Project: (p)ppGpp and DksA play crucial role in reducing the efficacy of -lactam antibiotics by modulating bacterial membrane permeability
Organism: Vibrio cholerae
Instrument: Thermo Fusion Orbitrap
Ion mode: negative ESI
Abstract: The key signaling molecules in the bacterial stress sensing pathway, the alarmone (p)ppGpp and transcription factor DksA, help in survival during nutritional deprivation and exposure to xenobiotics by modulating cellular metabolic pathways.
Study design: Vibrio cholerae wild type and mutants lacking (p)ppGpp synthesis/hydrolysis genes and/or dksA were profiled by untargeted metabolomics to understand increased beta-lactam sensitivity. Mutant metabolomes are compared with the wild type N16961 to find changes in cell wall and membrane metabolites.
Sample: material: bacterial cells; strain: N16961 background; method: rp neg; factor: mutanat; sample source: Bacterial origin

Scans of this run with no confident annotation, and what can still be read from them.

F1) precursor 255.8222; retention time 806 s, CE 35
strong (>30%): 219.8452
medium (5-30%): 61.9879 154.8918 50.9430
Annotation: Likely inorganic or metal-containing ion.

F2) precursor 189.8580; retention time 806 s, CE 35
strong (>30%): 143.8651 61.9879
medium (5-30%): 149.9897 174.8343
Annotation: Likely inorganic or metal-containing ion. A better scan would help confirm this.

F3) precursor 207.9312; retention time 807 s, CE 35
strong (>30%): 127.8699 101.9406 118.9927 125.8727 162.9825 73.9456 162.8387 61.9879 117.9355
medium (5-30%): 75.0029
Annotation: Likely inorganic or metal-containing ion.

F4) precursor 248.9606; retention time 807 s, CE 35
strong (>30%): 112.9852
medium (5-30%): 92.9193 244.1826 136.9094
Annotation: Likely inorganic or metal-containing ion. A better scan would help confirm this.

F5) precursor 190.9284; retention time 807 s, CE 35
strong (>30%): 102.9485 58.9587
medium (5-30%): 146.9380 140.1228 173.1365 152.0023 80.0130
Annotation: Likely inorganic or metal-containing ion.

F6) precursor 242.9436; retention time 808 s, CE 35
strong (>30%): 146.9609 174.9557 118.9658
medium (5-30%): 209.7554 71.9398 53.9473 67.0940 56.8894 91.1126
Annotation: Likely inorganic or metal-containing ion. A better scan would help confirm this.

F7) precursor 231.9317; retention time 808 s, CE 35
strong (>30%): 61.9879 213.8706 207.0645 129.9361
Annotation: Likely inorganic or metal-containing ion.

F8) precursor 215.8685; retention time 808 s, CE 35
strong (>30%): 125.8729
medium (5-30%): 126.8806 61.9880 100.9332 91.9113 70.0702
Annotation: Likely inorganic or metal-containing ion.

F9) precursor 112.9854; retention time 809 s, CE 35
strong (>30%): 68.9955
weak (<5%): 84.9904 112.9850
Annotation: [M-H]- of C2HF3O2; best candidate, uncertain: Trifluoroacetic acid, O=C(O)C(F)(F)F.
Structure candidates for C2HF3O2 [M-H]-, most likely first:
51% Trifluoroacetic acid, O=C(O)C(F)(F)F
49% other
Annotated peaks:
112.9850 = C2F3O2- precursor
84.9904 = CF3O- (loss of CO)
68.9955 = CF3- (loss of CO2)

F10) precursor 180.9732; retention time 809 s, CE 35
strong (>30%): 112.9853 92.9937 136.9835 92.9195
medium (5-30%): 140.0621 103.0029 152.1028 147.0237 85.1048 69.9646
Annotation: Likely inorganic or metal-containing ion.

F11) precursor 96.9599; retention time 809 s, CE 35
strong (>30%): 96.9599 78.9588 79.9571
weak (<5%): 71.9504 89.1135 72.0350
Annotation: Likely inorganic or metal-containing ion.

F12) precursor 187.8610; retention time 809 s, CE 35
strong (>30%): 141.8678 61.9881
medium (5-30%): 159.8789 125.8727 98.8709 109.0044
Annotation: Likely inorganic or metal-containing ion. A better scan would help confirm this.

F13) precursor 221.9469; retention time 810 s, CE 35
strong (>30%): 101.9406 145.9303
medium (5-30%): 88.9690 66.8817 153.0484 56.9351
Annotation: Likely metal adduct ion.

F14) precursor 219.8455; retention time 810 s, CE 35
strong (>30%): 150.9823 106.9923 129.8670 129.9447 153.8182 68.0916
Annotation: Likely inorganic or metal-containing ion.

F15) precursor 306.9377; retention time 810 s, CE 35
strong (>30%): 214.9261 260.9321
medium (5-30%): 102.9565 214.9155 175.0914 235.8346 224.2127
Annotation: Likely inorganic or metal-containing ion.
